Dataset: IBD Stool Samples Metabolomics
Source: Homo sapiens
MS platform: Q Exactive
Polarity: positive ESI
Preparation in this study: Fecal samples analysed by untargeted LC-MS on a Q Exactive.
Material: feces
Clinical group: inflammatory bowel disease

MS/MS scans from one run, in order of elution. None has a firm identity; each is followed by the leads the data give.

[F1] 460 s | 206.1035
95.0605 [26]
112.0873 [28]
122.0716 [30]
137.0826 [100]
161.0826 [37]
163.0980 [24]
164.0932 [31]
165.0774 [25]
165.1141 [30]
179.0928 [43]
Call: Best ion formula, uncertain: C9H12N5O+.
Assigned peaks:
  m/z 179.0928 C8H11N4O+ loss of HCN
  m/z 165.0774 C7H9N4O+ loss of C2H3N
  m/z 164.0932 C7H10N5+ loss of C2H2O
  m/z 163.0980 C8H11N4+ loss of HNCO
  m/z 161.0826 C8H9N4+ loss of CH3NO
  m/z 137.0826 C6H9N4+ loss of C3H3NO
  m/z 122.0716 C6H8N3+ loss of C3H4N2O
  m/z 112.0873 C5H10N3+ loss of C4H2N2O
  m/z 95.0605 C5H7N2+ loss of C4H5N3O

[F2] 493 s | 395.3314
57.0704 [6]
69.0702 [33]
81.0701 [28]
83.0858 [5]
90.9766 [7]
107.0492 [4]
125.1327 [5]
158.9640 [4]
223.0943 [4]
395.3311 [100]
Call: Best ion formula, uncertain: C28H43O+. The call may need more than this one scan.
Possible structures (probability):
  CC(C)C(C)C=CC(C)C1CC=C2C3=C(CCC21C)C1(C)CCC(O)CC1=CC3 as [M+H]+ 0.18
  Cc1c2c(cc3c1CCC1(C)C3CCC1C(C)C=CC(C)C(C)C)CC(O)CC2 as [M+H]+ 0.04
  Cerevisterol, CC(C)C(C)C=CC(C)C1CCC2C3=CC(O)C4(O)CC(O)CCC4(C)C3CCC21C as [M+H-2H2O]+ 0.03
  not listed 0.75
Assigned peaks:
  m/z 395.3311 precursor
  m/z 125.1327 C9H17+
  m/z 107.0492 C7H7O+
  m/z 83.0858 C6H11+
  m/z 81.0701 C6H9+
  m/z 69.0702 C5H9+
  m/z 57.0704 C4H9+

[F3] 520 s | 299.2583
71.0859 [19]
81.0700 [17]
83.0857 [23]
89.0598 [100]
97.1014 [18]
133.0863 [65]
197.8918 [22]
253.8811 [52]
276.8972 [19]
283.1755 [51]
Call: Likely formula C18H34O3 ([M+H]+, ion C18H35O3+).
Assigned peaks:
  m/z 97.1014 C7H13+
  m/z 83.0857 C6H11+
  m/z 81.0700 C6H9+
  m/z 71.0859 C5H11+

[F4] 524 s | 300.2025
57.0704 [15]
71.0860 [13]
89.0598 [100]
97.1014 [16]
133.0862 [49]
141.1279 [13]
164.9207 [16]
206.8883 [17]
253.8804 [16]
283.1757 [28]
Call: Losses from the precursor: NH3 to 283.1757. Fragments with one fitting formula: 97.1014 C7H13+, 89.0598 C4H9O2+, 71.0860 C5H11+, 57.0704 C4H9+. Commonly read as 89.0598 (polyethylene glycol unit), though other structures fit.

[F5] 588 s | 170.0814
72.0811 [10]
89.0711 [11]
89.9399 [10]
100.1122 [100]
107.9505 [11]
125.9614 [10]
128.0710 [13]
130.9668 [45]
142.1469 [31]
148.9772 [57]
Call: Likely formula C8H11NO3 ([M+H]+, ion C8H12NO3+). Some main peaks are unassigned, so the spectrum may be mixed.

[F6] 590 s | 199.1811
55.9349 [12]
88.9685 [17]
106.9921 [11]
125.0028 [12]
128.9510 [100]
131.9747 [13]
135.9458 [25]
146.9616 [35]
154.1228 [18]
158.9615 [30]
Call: Best ion formula, uncertain: C11H23N2O+. The call may need more than this one scan. Some main peaks are unassigned, so the spectrum may be mixed.

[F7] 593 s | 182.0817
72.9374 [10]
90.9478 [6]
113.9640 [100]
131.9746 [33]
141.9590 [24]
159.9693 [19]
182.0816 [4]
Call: Best ion formula, uncertain: C9H12NO3+. The call may need more than this one scan. Some main peaks are unassigned, so the spectrum may be mixed.
